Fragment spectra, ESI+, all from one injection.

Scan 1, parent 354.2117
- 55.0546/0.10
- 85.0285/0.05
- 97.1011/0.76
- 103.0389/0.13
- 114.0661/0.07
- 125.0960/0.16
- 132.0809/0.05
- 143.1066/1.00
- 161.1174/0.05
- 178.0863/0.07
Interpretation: Ion formula probably C15H32NO8+. Retention 163 s.
Annotated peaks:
  178.0863 C10H12NO2+
  161.1174 C8H17O3+
  143.1066 C8H15O2+
  125.0960 C8H13O+
  103.0389 C4H7O3+
  97.1011 C7H13+
  85.0285 C4H5O2+
  55.0546 C4H7+

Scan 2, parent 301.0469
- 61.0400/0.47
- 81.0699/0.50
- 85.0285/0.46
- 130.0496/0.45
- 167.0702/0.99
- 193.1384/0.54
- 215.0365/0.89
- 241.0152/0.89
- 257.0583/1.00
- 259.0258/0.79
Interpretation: Losses from the precursor: CO2 to 257.0583. By mass alone: 130.0496 C5H8NO3+, 85.0285 C4H5O2+, 81.0699 C6H9+. Retention 167 s.

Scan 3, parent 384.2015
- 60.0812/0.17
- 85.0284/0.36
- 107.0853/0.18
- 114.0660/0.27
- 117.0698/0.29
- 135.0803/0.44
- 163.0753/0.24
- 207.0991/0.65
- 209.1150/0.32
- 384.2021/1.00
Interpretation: Likely formula C19H29NO7 ([M+H]+, ion C19H30NO7+). Retention 169 s.
Annotated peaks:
  384.2021 C19H30NO7+ precursor
  163.0753 C10H11O2+
  135.0803 C9H11O+
  117.0698 C9H9+
  107.0853 C8H11+
  85.0284 C4H5O2+
  60.0812 C3H10N+

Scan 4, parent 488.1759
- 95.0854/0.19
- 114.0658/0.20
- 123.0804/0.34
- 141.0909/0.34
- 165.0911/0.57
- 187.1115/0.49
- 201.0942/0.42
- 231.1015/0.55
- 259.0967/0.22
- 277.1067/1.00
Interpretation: Likely formula C21H26O12 ([M+NH4]+, ion C21H30NO12+). Retention 172 s.
Annotated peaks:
  277.1067 C15H17O5+
  259.0967 C15H15O4+
  231.1015 C14H15O3+
  187.1115 C13H15O+
  165.0911 C10H13O2+
  141.0909 C8H13O2+
  123.0804 C8H11O+
  95.0854 C7H11+

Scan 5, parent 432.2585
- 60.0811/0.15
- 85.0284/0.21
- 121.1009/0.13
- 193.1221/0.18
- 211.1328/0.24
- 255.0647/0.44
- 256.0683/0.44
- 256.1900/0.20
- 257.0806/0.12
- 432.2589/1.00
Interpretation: Ion formula probably C21H38NO8+. This scan alone may not settle the call. Retention 178 s.
Annotated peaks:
  432.2589 C21H38NO8+ precursor
  256.1900 C14H26NO3+
  211.1328 C12H19O3+
  193.1221 C12H17O2+
  121.1009 C9H13+
  85.0284 C4H5O2+
  60.0811 C3H10N+

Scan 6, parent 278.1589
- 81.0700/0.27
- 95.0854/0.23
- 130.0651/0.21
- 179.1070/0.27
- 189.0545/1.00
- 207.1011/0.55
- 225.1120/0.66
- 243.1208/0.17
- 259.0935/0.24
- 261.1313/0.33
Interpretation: Ion formula C12H24NO6+; adduct and structure open. Retention 180 s.
Annotated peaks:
  225.1120 C12H17O4+ (loss of 2 H2O + NH3)
  207.1011 C12H15O3+ (loss of H9NO3)
  179.1070 C11H15O2+ (loss of CH9NO4)
  95.0854 C7H11+
  81.0700 C6H9+

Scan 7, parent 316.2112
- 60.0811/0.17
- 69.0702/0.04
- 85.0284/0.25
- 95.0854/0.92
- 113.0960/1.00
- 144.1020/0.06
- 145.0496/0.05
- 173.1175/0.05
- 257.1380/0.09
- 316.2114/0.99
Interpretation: Likely formula C16H29NO5 ([M+H]+, ion C16H30NO5+). Retention 184 s.
Annotated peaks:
  316.2114 C16H30NO5+ precursor
  257.1380 C13H21O5+ (loss of C3H9N)
  173.1175 C9H17O3+
  145.0496 C6H9O4+
  144.1020 C7H14NO2+
  113.0960 C7H13O+
  95.0854 C7H11+
  85.0284 C4H5O2+
  69.0702 C5H9+
  60.0811 C3H10N+

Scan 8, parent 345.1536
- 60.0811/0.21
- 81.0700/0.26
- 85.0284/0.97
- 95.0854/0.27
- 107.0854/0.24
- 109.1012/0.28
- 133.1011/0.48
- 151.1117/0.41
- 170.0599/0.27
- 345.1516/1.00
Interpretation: By mass alone: 151.1117 C10H15O+, 133.1011 C10H13+, 109.1012 C8H13+, 107.0854 C8H11+, 95.0854 C7H11+, 85.0284 C4H5O2+, 81.0700 C6H9+, 60.0811 C3H10N+. Often a marker: 85.0284 (the acylcarnitine marker); isomers are possible. Retention 187 s.

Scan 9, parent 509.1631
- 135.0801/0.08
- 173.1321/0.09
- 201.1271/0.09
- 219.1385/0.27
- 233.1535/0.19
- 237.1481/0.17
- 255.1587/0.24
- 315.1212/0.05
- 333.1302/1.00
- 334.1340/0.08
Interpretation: Ion formula probably C22H30NaO12+. The call may need more than this one scan. Retention 202 s.
Annotated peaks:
  333.1302 C16H22NaO6+
  255.1587 C14H23O4+
  237.1481 C14H21O3+
  233.1535 C15H21O2+
  219.1385 C14H19O2+
  201.1271 C14H17O+
  173.1321 C13H17+
  135.0801 C9H11O+

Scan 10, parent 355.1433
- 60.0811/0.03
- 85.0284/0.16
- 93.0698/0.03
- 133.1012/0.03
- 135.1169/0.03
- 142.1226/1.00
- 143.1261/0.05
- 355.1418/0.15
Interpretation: Tentatively CCCNC(=O)C(C)(C)COc1cccc2c1C(N)=NS(=O)(=O)N2 or a related isomer (C15H22N4O4S, [M+H]+). Retention 208 s.
Annotated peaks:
  355.1418 C15H23N4O4S+ precursor
  142.1226 C8H16NO+
  85.0284 C4H5O2+
Structure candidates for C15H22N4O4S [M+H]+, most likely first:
  CCCNC(=O)C(C)(C)COc1cccc2c1C(N)=NS(=O)(=O)N2 39%
  other 61%

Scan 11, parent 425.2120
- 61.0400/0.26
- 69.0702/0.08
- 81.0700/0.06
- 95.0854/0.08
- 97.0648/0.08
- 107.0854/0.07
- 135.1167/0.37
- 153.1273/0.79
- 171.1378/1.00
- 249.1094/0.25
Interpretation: By mass alone: 171.1378 C10H19O2+, 153.1273 C10H17O+, 135.1167 C10H15+, 107.0854 C8H11+, 97.0648 C6H9O+, 95.0854 C7H11+, 81.0700 C6H9+, 69.0702 C5H9+. Retention 209 s.

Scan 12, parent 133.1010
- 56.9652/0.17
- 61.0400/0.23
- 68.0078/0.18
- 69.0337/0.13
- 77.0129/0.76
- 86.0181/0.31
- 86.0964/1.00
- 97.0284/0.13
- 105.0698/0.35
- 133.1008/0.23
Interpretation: Losses from the precursor: C2H4 to 105.0698. By mass alone: 105.0698 C8H9+. Retention 222 s.

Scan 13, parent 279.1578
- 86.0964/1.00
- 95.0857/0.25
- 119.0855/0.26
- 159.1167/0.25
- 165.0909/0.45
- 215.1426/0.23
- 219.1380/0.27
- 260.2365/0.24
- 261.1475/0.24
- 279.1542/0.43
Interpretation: Losses from the precursor: H2O to 261.1475, C2H4O2 to 219.1380, CH2O2 + H2O to 215.1426. By mass alone: 159.1167 C12H15+, 119.0855 C9H11+, 95.0857 C7H11+, 86.0964 C5H12N+. Often a marker: 86.0964 (leucine or isoleucine immonium); isomers are possible. Retention 226 s.

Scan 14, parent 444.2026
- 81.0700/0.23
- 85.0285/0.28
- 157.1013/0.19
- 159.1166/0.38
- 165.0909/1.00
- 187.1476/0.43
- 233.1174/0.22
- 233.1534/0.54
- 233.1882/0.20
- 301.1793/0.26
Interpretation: Tentative formulas, best first: C24H30NO7+ (91% of fragment height). Under C24H30NO7+: main product ions: 301.1793 C19H25O3+, 233.1534 C15H21O2+, 233.1174 C14H17O3+, 187.1476 C14H19+, 165.0909 C10H13O2+, 159.1166 C12H15+, 157.1013 C12H13+, 85.0285 C4H5O2+, 81.0700 C6H9+. Retention 236 s.

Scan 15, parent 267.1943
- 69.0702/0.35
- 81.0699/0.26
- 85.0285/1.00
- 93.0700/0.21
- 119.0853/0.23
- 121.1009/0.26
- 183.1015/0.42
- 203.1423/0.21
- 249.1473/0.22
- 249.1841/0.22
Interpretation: Ion formula probably C16H27O3+. This scan alone may not settle the call. Retention 240 s.
Annotated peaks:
  249.1841 C16H25O2+ (loss of H2O)
  203.1423 C14H19O+ (loss of C2H8O2)
  183.1015 C10H15O3+ (loss of C6H12)
  121.1009 C9H13+
  119.0853 C9H11+
  93.0700 C7H9+
  85.0285 C4H5O2+
  81.0699 C6H9+
  69.0702 C5H9+

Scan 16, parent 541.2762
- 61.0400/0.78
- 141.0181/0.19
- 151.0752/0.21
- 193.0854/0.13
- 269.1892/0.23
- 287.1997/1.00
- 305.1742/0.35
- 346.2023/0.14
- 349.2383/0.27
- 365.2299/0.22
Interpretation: Unassigned. Retention 240 s.

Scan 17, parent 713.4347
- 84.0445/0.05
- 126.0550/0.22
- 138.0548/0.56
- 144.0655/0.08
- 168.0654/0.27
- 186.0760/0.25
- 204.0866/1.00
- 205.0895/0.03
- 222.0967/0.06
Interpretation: By mass alone: 168.0654 C8H10NO3+, 144.0655 C6H10NO3+, 138.0548 C7H8NO2+, 126.0550 C6H8NO2+, 84.0445 C4H6NO+. Retention 243 s.

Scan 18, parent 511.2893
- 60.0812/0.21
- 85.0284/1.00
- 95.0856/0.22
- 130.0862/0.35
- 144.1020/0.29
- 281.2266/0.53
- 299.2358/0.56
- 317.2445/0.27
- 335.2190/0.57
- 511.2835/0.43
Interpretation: By mass alone: 144.1020 C7H14NO2+, 130.0862 C6H12NO2+, 95.0856 C7H11+, 85.0284 C4H5O2+, 60.0812 C3H10N+. Often a marker: 85.0284 (the acylcarnitine marker); isomers are possible. Retention 244 s.

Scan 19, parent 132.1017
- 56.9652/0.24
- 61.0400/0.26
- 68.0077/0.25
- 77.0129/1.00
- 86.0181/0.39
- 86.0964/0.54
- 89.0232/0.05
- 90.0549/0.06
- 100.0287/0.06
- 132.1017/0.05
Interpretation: Likely formula C6H13NO2 ([M+H]+, ion C6H14NO2+). Much of the strong signal is not assigned to this ion. Retention 245 s.

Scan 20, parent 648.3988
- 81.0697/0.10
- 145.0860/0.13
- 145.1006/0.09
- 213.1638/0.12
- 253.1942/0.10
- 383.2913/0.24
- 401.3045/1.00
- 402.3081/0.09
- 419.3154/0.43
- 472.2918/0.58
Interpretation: By mass alone: 145.1006 C11H13+, 145.0860 C7H13O3+, 81.0697 C6H9+. Retention 248 s.

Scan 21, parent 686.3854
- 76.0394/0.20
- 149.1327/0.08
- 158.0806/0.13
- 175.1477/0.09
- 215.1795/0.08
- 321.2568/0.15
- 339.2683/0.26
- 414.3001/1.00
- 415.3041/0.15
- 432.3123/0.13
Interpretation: By mass alone: 149.1327 C11H17+, 76.0394 C2H6NO2+. Tentative formulas, best first: C33H56N3O12+ (100% of fragment height). Retention 250 s.

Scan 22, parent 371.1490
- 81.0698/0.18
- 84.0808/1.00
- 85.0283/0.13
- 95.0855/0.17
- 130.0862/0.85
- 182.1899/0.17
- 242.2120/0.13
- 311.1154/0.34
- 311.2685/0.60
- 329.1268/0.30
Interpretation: By mass alone: 130.0862 C6H12NO2+, 95.0855 C7H11+, 85.0283 C4H5O2+, 84.0808 C5H10N+, 81.0698 C6H9+. Often a marker: 84.0808 (lysine or pipecolate immonium); isomers are possible. Retention 253 s.

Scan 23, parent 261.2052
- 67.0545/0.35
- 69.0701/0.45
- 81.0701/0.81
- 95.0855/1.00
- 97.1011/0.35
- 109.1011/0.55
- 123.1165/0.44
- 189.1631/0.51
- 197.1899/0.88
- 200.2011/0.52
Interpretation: Losses from the precursor: CH2O2 + H2O to 197.1899. By mass alone: 97.1011 C7H13+, 69.0701 C5H9+. Retention 254 s.

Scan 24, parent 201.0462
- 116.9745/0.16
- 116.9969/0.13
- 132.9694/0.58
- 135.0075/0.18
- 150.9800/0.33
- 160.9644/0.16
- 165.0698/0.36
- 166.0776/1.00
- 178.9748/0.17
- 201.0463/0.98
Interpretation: Ion formula probably C13H10Cl+. The call may need more than this one scan. Retention 256 s.

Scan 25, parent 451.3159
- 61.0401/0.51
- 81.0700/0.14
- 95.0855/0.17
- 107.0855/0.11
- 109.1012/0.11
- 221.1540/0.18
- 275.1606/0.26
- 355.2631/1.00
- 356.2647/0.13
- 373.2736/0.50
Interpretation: Ion formula probably C25H43N2O5+. Another ion of the same compound would help confirm this. Retention 259 s.
Annotated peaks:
  373.2736 C24H37O3+ (loss of CH6N2O2)
  355.2631 C24H35O2+ (loss of CH8N2O3)
  275.1606 C12H23N2O5+
  221.1540 C14H21O2+
  109.1012 C8H13+
  107.0855 C8H11+
  95.0855 C7H11+
  81.0700 C6H9+

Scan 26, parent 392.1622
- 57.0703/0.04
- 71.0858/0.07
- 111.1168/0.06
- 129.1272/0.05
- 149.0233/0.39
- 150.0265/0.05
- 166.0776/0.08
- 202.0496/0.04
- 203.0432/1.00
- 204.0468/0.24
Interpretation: By mass alone: 129.1272 C8H17O+, 111.1168 C8H15+, 71.0858 C5H11+. Retention 263 s.

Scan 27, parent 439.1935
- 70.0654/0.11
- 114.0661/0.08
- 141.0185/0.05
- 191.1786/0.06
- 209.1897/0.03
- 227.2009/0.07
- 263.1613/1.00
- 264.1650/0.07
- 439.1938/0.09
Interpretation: Losses from the precursor: C6H8O6 to 263.1613. By mass alone: 141.0185 C6H5O4+, 114.0661 C4H8N3O+, 70.0654 C4H8N+. Tentative formulas, best first: C18H27N6O7+ (88% of fragment height). Retention 276 s.

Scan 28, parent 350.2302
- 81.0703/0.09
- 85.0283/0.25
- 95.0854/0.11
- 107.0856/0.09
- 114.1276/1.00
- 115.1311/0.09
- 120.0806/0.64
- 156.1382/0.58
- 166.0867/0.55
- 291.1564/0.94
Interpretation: Ion formula probably C20H32NO4+. This scan alone may not settle the call. Retention 277 s.
Annotated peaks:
  166.0867 C9H12NO2+
  156.1382 C9H18NO+
  120.0806 C8H10N+
  114.1276 C7H16N+
  107.0856 C8H11+
  95.0854 C7H11+
  85.0283 C4H5O2+
  81.0703 C6H9+

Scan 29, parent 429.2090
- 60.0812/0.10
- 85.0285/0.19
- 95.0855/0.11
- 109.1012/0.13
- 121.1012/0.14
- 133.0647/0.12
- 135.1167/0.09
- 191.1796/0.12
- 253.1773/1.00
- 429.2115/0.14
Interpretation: Likely formula C19H34O9 ([M+Na]+, ion C19H34NaO9+). Another ion of the same compound would help confirm this. Retention 286 s.
Annotated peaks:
  429.2115 C19H34NaO9+ precursor
  253.1773 C13H26NaO3+
  191.1796 C14H23+
  135.1167 C10H15+
  133.0647 C9H9O+
  121.1012 C9H13+
  109.1012 C8H13+
  95.0855 C7H11+
  85.0285 C4H5O2+

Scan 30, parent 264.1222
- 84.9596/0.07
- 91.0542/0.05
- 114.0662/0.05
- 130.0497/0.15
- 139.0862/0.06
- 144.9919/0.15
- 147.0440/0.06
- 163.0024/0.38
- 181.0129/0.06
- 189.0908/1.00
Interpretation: Ion formula probably C14H18NO4+. Retention 289 s.
Annotated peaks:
  189.0908 C12H13O2+ (loss of C2H5NO2)
  147.0440 C9H7O2+
  130.0497 C5H8NO3+
  91.0542 C7H7+

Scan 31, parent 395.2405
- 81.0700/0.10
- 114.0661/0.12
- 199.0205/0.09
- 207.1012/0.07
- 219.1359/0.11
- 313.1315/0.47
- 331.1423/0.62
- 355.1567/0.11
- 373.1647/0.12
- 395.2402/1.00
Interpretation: Ion formula probably C22H35O6+. This scan alone may not settle the call. Retention 291 s.

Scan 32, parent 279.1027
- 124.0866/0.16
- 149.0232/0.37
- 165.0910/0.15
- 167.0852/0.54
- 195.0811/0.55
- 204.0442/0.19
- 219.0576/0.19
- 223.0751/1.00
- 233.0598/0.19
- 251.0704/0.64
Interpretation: Likely formula C18H14O3 ([M+H]+, ion C18H15O3+). Retention 371 s.
Annotated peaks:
  251.0704 C16H11O3+ (loss of C2H4)
  233.0598 C16H9O2+ (loss of C2H6O)
  223.0751 C15H11O2+ (loss of C3H4O)
  195.0811 C14H11O+ (loss of C4H4O2)
  167.0852 C13H11+
  149.0232 C8H5O3+
Structure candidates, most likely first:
  2-ethoxy-3-phenylnaphthalene-1,4-dione, CCOC1=C(c2ccccc2)C(=O)c2ccccc2C1=O as [M+H]+ 49%
  2-ethoxy-6-phenylnaphthalene-1,4-dione, CCOC1=CC(=O)c2cc(-c3ccccc3)ccc2C1=O as [M+H]+ 7%
  ethyl 2-[3-(2-hydroxyphenyl)prop-2-enoyl]benzoate, CCOC(=O)c1ccccc1C(=O)C=Cc1ccccc1O as [M+H-H2O]+ 4%
  CCOC1=C(c2ccccc2)C(=O)C(=O)c2ccccc21 as [M+H]+ (in silico) 3%
  other 37%

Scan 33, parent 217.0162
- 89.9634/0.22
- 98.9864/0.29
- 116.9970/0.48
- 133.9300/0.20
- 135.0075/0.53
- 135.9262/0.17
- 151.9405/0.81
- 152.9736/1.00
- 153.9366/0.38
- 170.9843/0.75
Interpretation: Reads as inorganic or metal-containing ion. Retention 407 s.

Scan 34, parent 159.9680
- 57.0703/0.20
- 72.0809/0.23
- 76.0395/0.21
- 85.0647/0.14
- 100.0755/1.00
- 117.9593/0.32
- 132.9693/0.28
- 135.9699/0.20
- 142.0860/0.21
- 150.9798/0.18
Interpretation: Reads as chromium adduct ion (CrH4N4O3+). Retention 440 s.

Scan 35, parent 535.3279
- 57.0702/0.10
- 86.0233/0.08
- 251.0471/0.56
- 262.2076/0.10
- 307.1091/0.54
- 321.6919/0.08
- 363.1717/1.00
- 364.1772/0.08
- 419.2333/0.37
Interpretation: By mass alone: 86.0233 C3H4NO2+, 57.0702 C4H9+. Retention 458 s.

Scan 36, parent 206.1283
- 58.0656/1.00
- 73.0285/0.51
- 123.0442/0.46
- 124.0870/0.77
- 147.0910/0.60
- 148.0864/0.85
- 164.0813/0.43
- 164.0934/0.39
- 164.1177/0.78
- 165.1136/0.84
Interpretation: Losses from the precursor: C2H2O to 164.1177, C3H6 to 164.0813. By mass alone: 164.1177 C9H14N3+, 148.0864 C8H10N3+, 147.0910 C9H11N2+, 58.0656 C3H8N+. Retention 704 s.

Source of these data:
Organism: Homo sapiens
Acquired on: Q Exactive
Material: urine
Clinical group: no diabetes, overweight
Method: C18 RP-UHPLC, positive mode, Q Exactive
Data set: IIN - Seed Urine Data
Tags: Urine, Diabetes, Human
